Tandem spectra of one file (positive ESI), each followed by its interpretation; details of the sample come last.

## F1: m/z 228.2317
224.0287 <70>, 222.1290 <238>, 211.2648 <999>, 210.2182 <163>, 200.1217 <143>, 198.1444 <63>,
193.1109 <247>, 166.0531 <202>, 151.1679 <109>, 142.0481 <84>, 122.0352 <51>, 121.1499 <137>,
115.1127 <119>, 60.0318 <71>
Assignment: Best ion formula, uncertain: C14H30NO+. Some main peaks are unassigned, so the spectrum may be mixed. tR 450 s.

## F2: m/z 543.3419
525.2748 <119>, 487.3445 <305>, 486.3432 <426> <C29H46N2O4+•>, 307.1549 <161> <C20H21NO2+•>, 297.1704 <181> <C19H23NO2+•>, 293.1392 <117> <C19H19NO2+•>,
291.1593 <122> <C17H23O4+>, 290.2688 <319> <C16H36NO3+>, 289.1447 <151> <C20H19NO+•>, 264.2681 <122> <C18H34N+>, 256.2620 <130> <C16H34NO+>, 241.1068 <220> <C12H17O5+>,
195.1375 <544> <C12H19O2+>, 191.1432 <119> <C13H19O+>, 183.1013 <884> <C10H15O3+>, 163.1111 <118> <C11H15O+>, 161.1317 <123> <C12H17+>, 155.1050 <119>,
149.1328 <128> <C11H17+>, 148.0836 <178>, 147.0806 <398> <C10H11O+>, 135.1168 <245> <C10H15+>, 133.1009 <999> <C10H13+>, 131.0857 <115> <C10H11+>,
123.1172 <137> <C9H15+>, 121.1004 <180> <C9H13+>, 109.1011 <210> <C8H13+>, 95.0850 <237> <C7H11+>
Assignment: Best ion formula, uncertain: C31H47N2O6+. A better scan would help confirm this. tR 450 s.

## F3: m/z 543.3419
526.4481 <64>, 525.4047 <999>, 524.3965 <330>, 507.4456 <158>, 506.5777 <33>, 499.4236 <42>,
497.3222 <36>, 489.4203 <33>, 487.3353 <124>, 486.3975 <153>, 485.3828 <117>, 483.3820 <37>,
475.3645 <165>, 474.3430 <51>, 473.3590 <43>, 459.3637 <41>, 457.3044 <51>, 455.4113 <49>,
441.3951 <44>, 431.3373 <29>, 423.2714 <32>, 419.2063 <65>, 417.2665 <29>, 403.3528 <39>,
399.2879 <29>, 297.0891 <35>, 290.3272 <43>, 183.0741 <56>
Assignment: Best ion formula, uncertain: C31H47N2O6+. A better scan would help confirm this. Some main peaks are unassigned, so the spectrum may be mixed. tR 450 s.

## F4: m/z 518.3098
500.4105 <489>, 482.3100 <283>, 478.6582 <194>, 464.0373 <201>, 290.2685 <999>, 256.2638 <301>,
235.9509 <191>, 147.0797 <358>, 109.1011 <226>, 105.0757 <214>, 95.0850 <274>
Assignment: Fragments with one fitting formula: 109.1011 C8H13+, 95.0850 C7H11+. No confident formula. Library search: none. tR 450 s.

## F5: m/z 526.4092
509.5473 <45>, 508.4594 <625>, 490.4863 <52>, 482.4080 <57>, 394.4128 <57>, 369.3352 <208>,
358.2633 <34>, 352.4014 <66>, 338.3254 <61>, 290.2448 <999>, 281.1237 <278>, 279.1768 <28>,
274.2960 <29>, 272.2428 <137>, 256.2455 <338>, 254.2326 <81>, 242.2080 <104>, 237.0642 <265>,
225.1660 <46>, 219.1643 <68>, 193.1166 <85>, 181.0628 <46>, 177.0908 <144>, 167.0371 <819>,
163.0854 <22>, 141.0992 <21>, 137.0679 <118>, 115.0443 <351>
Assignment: Best ion formula, uncertain: C30H56NO6+. A better scan would help confirm this. tR 454 s.

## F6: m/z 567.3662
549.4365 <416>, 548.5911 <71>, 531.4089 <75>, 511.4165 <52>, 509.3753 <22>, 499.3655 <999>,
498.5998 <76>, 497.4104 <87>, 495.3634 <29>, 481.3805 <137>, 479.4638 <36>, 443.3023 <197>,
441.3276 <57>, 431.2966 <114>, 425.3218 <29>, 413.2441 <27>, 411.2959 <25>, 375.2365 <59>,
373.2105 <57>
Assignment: The ion is C35H51O6+. A better scan would help confirm this. Some main peaks are unassigned, so the spectrum may be mixed. tR 454 s.

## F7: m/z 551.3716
483.3109 <31>, 465.2994 <22>, 427.2473 <49> <C26H35O5+>, 415.2471 <56> <C25H35O5+>, 413.2316 <42> <C25H33O5+>, 409.2367 <48> <C26H33O4+>,
397.2367 <50> <C25H33O4+>, 395.2227 <46>, 359.1846 <999> <C21H27O5+>, 357.2053 <135> <C22H29O4+>, 347.1849 <23>, 345.2059 <22>,
341.1742 <448> <C21H25O4+>, 339.1948 <130> <C22H27O3+>, 323.1639 <30>, 301.1431 <51> <C18H21O4+>, 293.1381 <85> <C16H21O5+>, 289.1427 <30>,
283.1324 <63> <C18H19O3+>, 277.1431 <93> <C16H21O4+>, 275.1277 <49> <C16H19O4+>, 221.0806 <86> <C12H13O4+>, 219.1014 <42> <C13H15O3+>
Assignment: Ion C35H51O5+, likely [M+H]+ of C35H50O5; structure open. Class: Prenol lipids. tR 454 s.

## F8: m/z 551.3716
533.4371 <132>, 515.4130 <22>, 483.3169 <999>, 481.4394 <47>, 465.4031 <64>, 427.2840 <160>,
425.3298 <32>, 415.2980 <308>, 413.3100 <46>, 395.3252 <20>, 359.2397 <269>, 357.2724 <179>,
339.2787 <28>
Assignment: Best ion formula, uncertain: C35H51O5+. A better scan would help confirm this. Some main peaks are unassigned, so the spectrum may be mixed. tR 454 s.

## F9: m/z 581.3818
581.3889 <87> <C36H53O6+ (precursor)>, 513.3204 <144> <C31H45O6+>, 495.3107 <85> <C31H43O5+>, 441.2631 <239> <C27H37O5+>, 427.2470 <182> <C26H35O5+>, 409.2371 <87> <C26H33O4+>,
389.1946 <595> <C22H29O6+>, 373.2002 <198> <C22H29O5+>, 371.1846 <214> <C22H27O5+>, 359.1846 <88> <C21H27O5+>, 355.1898 <208> <C22H27O4+>, 343.1902 <96> <C21H27O4+>,
341.1739 <79> <C21H25O4+>, 309.1328 <999> <C16H21O6+>, 307.1536 <211> <C17H23O5+>, 293.1382 <171> <C16H21O5+>, 291.1583 <94> <C17H23O4+>, 291.1222 <120> <C16H19O5+>,
289.1430 <264> <C17H21O4+>, 287.1273 <88> <C17H19O4+>, 251.0911 <266> <C13H15O5+>, 247.0959 <93> <C14H15O4+>, 239.0911 <134> <C12H15O5+>, 237.0755 <164> <C12H13O5+>,
235.0964 <128> <C13H15O4+>, 221.0805 <80> <C12H13O4+>, 203.1792 <96> <C15H23+>, 133.1010 <95> <C10H13+>
Assignment: Best ion formula, uncertain: C36H53O6+. tR 456 s.

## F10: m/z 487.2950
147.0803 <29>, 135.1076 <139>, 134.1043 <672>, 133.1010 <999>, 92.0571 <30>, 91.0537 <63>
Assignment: Fragments with one fitting formula: 133.1010 C10H13+, 91.0537 C7H7+. Candidate ion formulas, none certain: C31H39N2O3+ 0.16. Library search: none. tR 456 s.

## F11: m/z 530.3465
189.1120 <224> <C9H17O4+>, 171.1014 <350> <C9H15O3+>, 153.0909 <133> <C9H13O2+>, 149.0959 <290> <C10H13O+>, 147.0803 <36>, 133.1010 <999> <C10H13+>,
129.0908 <20>, 127.0752 <59> <C7H11O2+>, 125.0959 <26>, 111.0802 <71> <C7H11O+>, 109.0645 <29>, 91.0538 <32>
Assignment: Ion C31H48NO6+, likely [M+NH4]+ of C31H44O6; structure open. Class: Benzene and substituted derivatives. tR 456 s.

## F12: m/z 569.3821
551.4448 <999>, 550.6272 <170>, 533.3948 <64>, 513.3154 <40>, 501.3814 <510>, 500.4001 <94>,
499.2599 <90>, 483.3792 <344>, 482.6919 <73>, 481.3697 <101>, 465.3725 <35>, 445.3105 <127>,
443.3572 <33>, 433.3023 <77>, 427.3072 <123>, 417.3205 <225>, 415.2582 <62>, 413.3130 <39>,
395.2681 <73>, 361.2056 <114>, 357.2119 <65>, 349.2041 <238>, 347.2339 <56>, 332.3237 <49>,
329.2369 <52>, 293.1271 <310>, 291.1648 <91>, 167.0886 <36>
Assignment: The ion is C35H53O6+. A better scan would help confirm this. Some main peaks are unassigned, so the spectrum may be mixed. tR 458 s.

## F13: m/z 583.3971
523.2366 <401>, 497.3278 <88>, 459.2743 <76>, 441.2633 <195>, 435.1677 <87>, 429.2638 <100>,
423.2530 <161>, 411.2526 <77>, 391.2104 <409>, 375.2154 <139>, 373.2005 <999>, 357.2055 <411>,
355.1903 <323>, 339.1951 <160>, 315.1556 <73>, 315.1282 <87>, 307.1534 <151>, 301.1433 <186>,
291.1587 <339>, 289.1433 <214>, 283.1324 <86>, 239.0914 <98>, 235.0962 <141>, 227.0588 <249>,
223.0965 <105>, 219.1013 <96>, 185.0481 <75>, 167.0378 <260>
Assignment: Candidate ion formulas, none certain: C36H55O6+ 0.68. Assuming C36H55O6+: assigned ions: 459.2743 C27H39O6+, 441.2633 C27H37O5+, 429.2638 C26H37O5+, 423.2530 C27H35O4+, 411.2526 C26H35O4+, 391.2104 C22H31O6+, 375.2154 C22H31O5+, 373.2005 C22H29O5+, 357.2055 C22H29O4+, 355.1903 C22H27O4+, 339.1951 C22H27O3+, 307.1534 C17H23O5+, 301.1433 C18H21O4+, 291.1587 C17H23O4+, 289.1433 C17H21O4+, 283.1324 C18H19O3+, 239.0914 C12H15O5+, 235.0962 C13H15O4+, 223.0965 C12H15O4+, 219.1013 C13H15O3+. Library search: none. tR 458 s.

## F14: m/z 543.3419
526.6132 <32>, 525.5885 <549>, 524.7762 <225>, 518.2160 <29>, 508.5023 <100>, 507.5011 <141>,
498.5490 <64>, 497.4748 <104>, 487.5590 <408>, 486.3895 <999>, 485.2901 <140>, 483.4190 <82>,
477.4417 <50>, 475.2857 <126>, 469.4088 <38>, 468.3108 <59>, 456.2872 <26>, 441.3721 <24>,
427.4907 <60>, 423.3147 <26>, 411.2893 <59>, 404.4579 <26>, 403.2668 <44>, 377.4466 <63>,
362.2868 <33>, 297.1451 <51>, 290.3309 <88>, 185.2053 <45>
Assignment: Best ion formula, uncertain: C31H47N2O6+. A better scan would help confirm this. Some main peaks are unassigned, so the spectrum may be mixed. tR 459 s.

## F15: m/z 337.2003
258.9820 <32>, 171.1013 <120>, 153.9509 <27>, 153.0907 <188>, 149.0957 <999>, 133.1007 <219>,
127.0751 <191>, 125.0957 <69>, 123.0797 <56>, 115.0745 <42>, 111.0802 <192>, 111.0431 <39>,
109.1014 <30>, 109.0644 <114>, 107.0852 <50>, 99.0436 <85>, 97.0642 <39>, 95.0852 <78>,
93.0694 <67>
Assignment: Candidate ion formulas, none certain: C19H29O5+ 0.86. If right, neutral C19H28O5, [M+H]+. Assuming C19H29O5+: fragments: 171.1013 C9H15O3+, 153.0907 C9H13O2+, 149.0957 C10H13O+, 133.1007 C10H13+, 127.0751 C7H11O2+, 125.0957 C8H13O+, 123.0797 C8H11O+, 115.0745 C6H11O2+, 111.0802 C7H11O+, 109.0644 C7H9O+, 107.0852 C8H11+, 99.0436 C5H7O2+, 95.0852 C7H11+, 93.0694 C7H9+. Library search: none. tR 460 s.

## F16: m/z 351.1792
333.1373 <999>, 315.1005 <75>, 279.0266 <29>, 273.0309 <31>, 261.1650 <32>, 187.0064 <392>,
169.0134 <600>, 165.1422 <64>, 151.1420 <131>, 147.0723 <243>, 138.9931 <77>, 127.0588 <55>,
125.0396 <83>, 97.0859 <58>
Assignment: The ion is C19H27O6+. A better scan would help confirm this. Some main peaks are unassigned, so the spectrum may be mixed. tR 461 s.

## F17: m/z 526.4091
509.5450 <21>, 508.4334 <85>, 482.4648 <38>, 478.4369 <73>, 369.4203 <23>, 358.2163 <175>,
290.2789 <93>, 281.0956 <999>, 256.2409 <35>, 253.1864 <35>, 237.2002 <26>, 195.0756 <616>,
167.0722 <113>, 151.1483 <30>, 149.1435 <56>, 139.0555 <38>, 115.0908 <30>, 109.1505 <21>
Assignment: The ion is C30H56NO6+. A better scan would help confirm this. tR 463 s.

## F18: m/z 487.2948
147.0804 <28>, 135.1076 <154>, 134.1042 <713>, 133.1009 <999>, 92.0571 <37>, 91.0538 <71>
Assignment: Fragments with one fitting formula: 133.1009 C10H13+, 91.0538 C7H7+. Candidate ion formulas, none certain: C31H39N2O3+ 0.21. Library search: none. tR 465 s.

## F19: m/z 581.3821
513.3209 <129> <C31H45O6+>, 509.3258 <133> <C32H45O5+>, 495.3102 <83> <C31H43O5+>, 441.2636 <81> <C27H37O5+>, 427.2470 <111> <C26H35O5+>, 409.2366 <60> <C26H33O4+>,
389.1948 <346> <C22H29O6+>, 373.2000 <109> <C22H29O5+>, 371.1846 <178> <C22H27O5+>, 359.1850 <121> <C21H27O5+>, 355.1901 <158> <C22H27O4+>, 343.1902 <75> <C21H27O4+>,
341.1742 <80> <C21H25O4+>, 309.1328 <374> <C16H21O6+>, 307.1535 <186> <C17H23O5+>, 305.1382 <65> <C17H21O5+>, 293.1379 <121> <C16H21O5+>, 291.1587 <116> <C17H23O4+>,
291.1223 <91> <C16H19O5+>, 289.1429 <156> <C17H21O4+>, 287.1274 <65> <C17H19O4+>, 251.0911 <999> <C13H15O5+>, 235.0961 <122> <C13H15O4+>, 203.1792 <75> <C15H23+>,
179.0338 <138> <C9H7O4+>, 147.1167 <65> <C11H15+>, 135.1166 <67> <C10H15+>, 133.1009 <78> <C10H13+>
Assignment: Best ion formula, uncertain: C36H53O6+. tR 467 s.

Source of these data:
Source given for the study: soil microbial community
Acquired on: LTQ Orbitrap Velos Pro
Preparation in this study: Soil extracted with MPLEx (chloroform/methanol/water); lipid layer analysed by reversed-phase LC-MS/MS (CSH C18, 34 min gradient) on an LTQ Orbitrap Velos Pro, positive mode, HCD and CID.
Sample: method: LC-MS/MS positive mode, reversed-phase lipidomics; time: 20 min after wet-up; treatment: rewetting with water to 19% gravimetric water; material: arid grassland soil
Study: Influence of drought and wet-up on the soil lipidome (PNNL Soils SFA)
Keywords: soil lipidomics, drought, wet-up
Accession: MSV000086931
